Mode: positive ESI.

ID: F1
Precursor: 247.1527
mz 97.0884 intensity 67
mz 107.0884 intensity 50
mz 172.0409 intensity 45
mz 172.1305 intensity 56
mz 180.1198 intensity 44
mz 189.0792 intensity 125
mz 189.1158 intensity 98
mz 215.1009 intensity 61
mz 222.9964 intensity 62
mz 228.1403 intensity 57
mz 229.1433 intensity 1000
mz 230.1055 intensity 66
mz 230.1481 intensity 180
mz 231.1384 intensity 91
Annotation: Tentatively 9-(3-hydroxypropoxy)-9-oxononanoic acid, O=C(O)CCCCCCCC(=O)OCCCO (C12H22O5, [M+H]+). This scan alone may not settle the call. Retention time: 210 s.
Assigned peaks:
  229.1433 C12H21O4+ (loss of H2O)
Candidates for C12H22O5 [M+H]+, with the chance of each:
  9-(3-hydroxypropoxy)-9-oxononanoic acid, O=C(O)CCCCCCCC(=O)OCCCO, p=0.59
  9-(2-hydroxypropoxy)-9-oxononanoic acid, CC(O)COC(=O)CCCCCCCC(=O)O, p=0.03
  other, p=0.38

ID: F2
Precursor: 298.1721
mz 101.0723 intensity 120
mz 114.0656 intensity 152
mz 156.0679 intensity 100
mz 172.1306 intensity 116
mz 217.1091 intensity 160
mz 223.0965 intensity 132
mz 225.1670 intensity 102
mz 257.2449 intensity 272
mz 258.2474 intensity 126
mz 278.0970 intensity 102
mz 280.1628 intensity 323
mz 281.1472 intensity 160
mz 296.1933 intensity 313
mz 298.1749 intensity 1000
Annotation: Precursor loses NH3 to 281.1472, H2O to 280.1628. Low-mass fragments fit 101.0723 C4H9N2O+. No confident formula. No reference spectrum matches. Retention time: 142 s.

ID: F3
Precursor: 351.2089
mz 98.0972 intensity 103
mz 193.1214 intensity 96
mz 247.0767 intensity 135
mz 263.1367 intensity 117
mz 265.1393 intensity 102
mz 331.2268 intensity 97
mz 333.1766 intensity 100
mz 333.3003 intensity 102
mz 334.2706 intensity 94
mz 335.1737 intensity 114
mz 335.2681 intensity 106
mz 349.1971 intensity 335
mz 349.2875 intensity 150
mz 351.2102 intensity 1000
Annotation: Best ion formula, uncertain: C18H32NaO5+. Another ion of the same compound would help confirm this. Retention time: 319 s.

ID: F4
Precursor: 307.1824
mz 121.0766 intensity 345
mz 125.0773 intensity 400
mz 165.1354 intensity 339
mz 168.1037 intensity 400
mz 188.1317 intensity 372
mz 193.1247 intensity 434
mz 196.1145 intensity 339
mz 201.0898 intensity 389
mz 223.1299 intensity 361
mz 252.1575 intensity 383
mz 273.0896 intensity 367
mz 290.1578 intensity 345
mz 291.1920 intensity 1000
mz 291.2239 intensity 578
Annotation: Precursor loses NH3 to 290.1578. No confident formula. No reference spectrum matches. Retention time: 269 s.

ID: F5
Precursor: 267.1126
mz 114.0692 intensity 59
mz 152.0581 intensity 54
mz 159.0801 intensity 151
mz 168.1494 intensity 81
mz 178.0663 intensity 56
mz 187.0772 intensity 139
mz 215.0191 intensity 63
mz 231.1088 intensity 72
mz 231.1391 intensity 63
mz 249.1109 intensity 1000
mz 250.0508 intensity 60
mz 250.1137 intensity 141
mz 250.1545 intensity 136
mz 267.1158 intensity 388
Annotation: Best ion formula, uncertain: C13H19N2O2S+. This spectrum alone may not be enough to confirm it. Retention time: 170 s.

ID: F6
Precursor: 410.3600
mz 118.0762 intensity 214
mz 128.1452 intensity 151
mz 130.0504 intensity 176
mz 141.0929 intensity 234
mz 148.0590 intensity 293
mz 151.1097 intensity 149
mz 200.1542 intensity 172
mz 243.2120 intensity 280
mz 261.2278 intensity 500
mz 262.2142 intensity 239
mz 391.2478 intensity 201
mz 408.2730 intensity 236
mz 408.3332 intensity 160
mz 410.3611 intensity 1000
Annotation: Low-mass fragments fit 141.0929 C8H13O2+, 128.1452 C8H18N+. No confident formula. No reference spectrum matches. Retention time: 307 s.

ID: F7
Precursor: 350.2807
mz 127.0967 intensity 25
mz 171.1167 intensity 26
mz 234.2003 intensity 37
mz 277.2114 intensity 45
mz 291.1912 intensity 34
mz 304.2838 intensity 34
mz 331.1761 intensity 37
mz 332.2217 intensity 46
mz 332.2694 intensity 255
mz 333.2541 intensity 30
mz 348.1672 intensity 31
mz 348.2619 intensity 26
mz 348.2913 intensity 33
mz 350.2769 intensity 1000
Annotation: Precursor loses NH3 to 333.2541, H2O to 332.2694. Formula candidates: C20H36N3O2+, score 0.70. The first would be C20H35N3O2 as [M+H]+. Under C20H36N3O2+: assigned ions: 333.2541 C20H33N2O2+, 332.2694 C20H34N3O+, 171.1167 C13H15+. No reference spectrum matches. Retention time: 300 s.

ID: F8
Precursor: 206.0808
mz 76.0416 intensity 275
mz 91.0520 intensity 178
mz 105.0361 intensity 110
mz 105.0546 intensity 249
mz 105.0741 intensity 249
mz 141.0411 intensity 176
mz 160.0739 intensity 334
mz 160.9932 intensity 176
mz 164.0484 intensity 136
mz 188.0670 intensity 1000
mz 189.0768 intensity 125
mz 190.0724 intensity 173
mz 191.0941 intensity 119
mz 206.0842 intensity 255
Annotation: The ion is C11H12NO3+. This scan alone may not settle the call. Retention time: 163 s.

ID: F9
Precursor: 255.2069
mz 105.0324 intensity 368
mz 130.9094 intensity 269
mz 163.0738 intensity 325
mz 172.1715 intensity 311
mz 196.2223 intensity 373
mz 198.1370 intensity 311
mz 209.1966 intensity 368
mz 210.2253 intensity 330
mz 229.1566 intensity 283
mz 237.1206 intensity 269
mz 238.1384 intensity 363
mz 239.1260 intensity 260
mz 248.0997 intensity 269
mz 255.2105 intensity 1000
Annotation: Low-mass fragments fit 172.1715 C10H22NO+. No confident formula. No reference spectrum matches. Retention time: 219 s.

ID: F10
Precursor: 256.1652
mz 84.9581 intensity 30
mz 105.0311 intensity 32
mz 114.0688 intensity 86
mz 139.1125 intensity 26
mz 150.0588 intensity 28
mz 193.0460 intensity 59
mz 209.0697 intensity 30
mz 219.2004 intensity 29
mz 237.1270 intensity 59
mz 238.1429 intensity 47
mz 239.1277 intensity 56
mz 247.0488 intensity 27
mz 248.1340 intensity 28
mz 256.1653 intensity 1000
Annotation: Best ion formula, uncertain: C12H22N3O3+. This spectrum alone may not be enough to confirm it. Retention time: 172 s.

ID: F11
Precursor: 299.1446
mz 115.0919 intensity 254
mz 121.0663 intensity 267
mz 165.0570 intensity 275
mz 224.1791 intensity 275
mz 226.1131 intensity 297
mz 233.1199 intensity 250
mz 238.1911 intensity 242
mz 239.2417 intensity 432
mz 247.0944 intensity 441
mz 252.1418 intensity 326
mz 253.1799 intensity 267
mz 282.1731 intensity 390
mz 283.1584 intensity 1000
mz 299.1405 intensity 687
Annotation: No confident formula. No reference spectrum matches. Retention time: 202 s.

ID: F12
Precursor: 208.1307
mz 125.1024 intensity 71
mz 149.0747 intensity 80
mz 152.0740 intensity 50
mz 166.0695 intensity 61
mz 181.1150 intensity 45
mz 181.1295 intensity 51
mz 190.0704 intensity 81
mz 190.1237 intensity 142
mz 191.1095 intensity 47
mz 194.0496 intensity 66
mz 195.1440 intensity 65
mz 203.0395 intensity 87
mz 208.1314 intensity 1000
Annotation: The ion is C12H18NO2+. This scan alone may not settle the call. Retention time: 135 s.

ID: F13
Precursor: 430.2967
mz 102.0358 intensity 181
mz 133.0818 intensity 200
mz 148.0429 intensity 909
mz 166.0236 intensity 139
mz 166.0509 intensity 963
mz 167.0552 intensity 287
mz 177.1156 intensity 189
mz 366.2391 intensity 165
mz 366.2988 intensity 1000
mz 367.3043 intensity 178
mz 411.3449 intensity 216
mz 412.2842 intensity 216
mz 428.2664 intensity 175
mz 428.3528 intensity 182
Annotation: Precursor loses H2O to 412.2842. No confident formula. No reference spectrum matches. Retention time: 387 s.

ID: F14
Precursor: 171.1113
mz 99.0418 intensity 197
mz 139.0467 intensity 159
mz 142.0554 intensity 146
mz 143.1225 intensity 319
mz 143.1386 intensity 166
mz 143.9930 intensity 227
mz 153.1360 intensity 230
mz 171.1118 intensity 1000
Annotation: The ion is C8H15N2O2+. This scan alone may not settle the call. Retention time: 79 s.

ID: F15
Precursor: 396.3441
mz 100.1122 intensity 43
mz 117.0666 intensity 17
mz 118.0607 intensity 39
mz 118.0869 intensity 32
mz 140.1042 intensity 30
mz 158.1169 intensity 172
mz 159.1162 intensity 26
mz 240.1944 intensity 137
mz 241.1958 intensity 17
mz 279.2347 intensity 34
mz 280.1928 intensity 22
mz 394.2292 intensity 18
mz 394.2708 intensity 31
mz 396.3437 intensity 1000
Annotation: Low-mass fragments fit 118.0869 C5H12NO2+, 100.1122 C6H14N+. Formula candidates: C24H46NO3+, score 0.44. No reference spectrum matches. Retention time: 316 s.

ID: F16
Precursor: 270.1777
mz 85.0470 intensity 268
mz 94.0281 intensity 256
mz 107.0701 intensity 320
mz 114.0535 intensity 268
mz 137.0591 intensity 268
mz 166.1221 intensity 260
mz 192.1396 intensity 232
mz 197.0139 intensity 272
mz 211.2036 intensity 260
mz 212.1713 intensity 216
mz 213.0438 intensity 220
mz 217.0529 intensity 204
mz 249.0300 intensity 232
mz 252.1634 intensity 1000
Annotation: Low-mass fragments fit 107.0701 C4H11O3+. No confident formula. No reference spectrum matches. Retention time: 156 s.

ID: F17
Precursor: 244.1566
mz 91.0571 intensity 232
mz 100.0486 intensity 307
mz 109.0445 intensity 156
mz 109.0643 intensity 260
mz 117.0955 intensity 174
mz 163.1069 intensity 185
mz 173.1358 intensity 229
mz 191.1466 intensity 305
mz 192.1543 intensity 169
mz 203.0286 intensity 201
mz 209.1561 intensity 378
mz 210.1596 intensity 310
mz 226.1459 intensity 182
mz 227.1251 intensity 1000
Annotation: Precursor loses H2O to 226.1459. No confident formula. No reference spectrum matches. Retention time: 222 s.

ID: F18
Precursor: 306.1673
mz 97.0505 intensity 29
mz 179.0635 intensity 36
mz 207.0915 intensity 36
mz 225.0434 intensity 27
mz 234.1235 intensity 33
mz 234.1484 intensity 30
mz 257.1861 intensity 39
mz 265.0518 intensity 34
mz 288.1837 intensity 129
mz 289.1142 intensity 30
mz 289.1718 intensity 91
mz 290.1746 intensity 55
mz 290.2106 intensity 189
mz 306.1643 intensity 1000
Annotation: Best ion formula, uncertain: C15H25NNaO4+. Another ion of the same compound would help confirm this. Retention time: 212 s.

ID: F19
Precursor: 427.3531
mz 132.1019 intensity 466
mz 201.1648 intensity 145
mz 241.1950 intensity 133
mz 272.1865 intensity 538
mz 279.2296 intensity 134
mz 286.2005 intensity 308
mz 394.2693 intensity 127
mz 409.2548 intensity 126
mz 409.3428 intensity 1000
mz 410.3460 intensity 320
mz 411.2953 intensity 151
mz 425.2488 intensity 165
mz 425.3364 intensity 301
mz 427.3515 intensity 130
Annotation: Precursor loses H2O to 409.3428. Formula candidates: C24H47N2O4+, score 0.90. The first would be C24H46N2O4 as [M+H]+. Under C24H47N2O4+: assigned ions: 409.3428 C24H45N2O3+, 286.2005 C15H28NO4+, 272.1865 C14H26NO4+, 201.1648 C15H21+, 132.1019 C6H14NO2+. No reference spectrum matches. Retention time: 292 s.

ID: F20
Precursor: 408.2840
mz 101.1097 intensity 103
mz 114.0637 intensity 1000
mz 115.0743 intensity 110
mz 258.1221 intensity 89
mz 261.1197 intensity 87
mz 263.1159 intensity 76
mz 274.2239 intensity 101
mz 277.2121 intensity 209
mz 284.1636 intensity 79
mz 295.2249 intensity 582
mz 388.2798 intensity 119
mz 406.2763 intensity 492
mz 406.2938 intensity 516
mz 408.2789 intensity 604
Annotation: Precursor loses HF to 388.2798. No confident formula. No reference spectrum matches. Retention time: 269 s.

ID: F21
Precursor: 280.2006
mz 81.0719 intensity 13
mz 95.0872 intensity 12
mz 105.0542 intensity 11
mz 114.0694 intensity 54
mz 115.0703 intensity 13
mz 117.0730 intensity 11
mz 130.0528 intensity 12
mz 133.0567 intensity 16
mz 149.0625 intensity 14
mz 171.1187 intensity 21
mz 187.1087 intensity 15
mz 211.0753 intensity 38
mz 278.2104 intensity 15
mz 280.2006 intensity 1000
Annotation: Low-mass fragments fit 95.0872 C7H11+. No confident formula. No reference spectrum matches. Retention time: 273 s.

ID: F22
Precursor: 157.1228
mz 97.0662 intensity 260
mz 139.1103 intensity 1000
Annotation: C9H17O2+; most likely C9H16O2 as [M+H]+. No structure assigned. This scan alone may not settle the call. Retention time: 271 s.
Assigned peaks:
  139.1103 C9H15O+ (loss of H2O)
  97.0662 C6H9O+ (loss of C3H8O)
Candidates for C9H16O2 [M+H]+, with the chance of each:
  7-propyloxepan-2-one, CCCC1CCCCC(=O)O1, p=0.07
  -Nonanolactone, CCCCCC1CCC(=O)O1, p=0.05
  ethyl 2-heptenoate, CCCCC=CC(=O)OCC, p=0.04
  other, p=0.84

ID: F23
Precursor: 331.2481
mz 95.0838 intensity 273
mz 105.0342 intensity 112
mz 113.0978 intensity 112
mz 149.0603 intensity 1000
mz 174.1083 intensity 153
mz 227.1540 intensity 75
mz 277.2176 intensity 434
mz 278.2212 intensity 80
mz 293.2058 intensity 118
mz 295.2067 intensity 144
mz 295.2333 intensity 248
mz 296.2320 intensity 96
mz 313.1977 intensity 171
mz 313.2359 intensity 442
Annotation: Best ion formula, uncertain: C18H35O5+. Another ion of the same compound would help confirm this. Retention time: 249 s.
Assigned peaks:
  313.2359 C18H33O4+ (loss of H2O)
  277.2176 C18H29O2+ (loss of 3 H2O)
  149.0603 C9H9O2+
  113.0978 C7H13O+
  105.0342 C7H5O+
  95.0838 C7H11+

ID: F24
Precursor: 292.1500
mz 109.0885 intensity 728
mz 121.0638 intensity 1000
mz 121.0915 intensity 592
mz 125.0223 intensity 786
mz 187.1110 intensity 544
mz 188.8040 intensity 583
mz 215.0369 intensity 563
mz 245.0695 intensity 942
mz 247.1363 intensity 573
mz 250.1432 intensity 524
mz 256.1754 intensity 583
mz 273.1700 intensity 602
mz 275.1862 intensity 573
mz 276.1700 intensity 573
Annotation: Precursor loses HCl to 256.1754. No confident formula. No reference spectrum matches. Retention time: 191 s.

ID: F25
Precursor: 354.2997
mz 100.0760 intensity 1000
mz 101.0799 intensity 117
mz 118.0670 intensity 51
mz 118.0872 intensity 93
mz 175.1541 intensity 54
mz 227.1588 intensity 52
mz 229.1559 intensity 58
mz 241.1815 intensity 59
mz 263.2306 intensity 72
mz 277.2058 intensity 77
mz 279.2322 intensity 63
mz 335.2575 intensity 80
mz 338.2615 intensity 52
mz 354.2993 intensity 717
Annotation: C21H40NO3+; most likely C21H39NO3 as [M+H]+. No structure assigned. Retention time: 388 s.
Assigned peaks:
  354.2993 precursor
  279.2322 C18H31O2+ (loss of C3H9NO)
  241.1815 C14H25O3+
  118.0872 C5H12NO2+
  118.0670 C8H8N+
  100.0760 C5H10NO+

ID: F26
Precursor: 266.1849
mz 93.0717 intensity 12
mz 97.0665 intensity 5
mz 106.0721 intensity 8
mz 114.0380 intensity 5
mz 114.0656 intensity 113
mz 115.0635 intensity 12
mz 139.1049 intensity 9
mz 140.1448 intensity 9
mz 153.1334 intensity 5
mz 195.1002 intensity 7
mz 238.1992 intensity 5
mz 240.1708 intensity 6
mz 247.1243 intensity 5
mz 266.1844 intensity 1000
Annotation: Low-mass fragments fit 140.1448 C9H18N+. Formula candidates: C14H24N3O2+, score 0.49. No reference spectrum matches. Retention time: 248 s.

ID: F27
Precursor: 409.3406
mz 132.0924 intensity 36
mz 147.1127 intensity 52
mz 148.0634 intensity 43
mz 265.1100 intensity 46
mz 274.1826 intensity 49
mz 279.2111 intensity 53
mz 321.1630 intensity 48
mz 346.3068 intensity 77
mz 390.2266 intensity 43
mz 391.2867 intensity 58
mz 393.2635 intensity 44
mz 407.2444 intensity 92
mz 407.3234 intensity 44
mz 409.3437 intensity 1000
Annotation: Best ion formula, uncertain: C24H45N2O3+. This scan alone may not settle the call. Retention time: 334 s.

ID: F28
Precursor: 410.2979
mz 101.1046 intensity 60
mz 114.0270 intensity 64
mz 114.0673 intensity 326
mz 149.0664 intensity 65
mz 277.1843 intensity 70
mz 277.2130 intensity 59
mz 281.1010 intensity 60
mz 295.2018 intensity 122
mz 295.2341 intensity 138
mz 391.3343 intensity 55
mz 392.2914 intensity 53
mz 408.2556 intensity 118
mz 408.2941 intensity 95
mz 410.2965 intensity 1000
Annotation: Precursor loses H2O to 392.2914. No confident formula. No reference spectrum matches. Retention time: 279 s.

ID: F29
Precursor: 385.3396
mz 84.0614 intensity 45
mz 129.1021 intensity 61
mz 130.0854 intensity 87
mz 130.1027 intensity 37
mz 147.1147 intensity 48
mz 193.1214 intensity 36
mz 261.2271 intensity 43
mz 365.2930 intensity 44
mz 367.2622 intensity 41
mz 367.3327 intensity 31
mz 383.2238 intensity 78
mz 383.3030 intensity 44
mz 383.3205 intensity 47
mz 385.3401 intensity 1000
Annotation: Precursor loses H2O to 367.3327. No confident formula. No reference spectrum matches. Retention time: 335 s.

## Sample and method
Organism: Homo sapiens
MS platform: maXis
Sample metadata: extract: 80% methanol; treatment: decomposition of donor body outdoors; clinical group: deceased; material: skin swab; method: reverse phase C18, positive ESI, maXis II
Study: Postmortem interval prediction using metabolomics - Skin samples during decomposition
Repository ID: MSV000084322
